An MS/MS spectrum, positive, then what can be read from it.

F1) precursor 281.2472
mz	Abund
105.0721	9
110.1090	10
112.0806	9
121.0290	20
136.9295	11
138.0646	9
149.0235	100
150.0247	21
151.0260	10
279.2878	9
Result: Ion formula probably C18H33O2+. Much of the strong signal is not assigned to this ion. Retention 7.4 min.

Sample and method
Organism: Homo sapiens sputum microbiota with fermented food microbes
Instrument: maXis
Sample metadata: material: cystic fibrosis sputum; treatment: co-culture with fermented food FF13
Data set: CF Sputum vs. Food
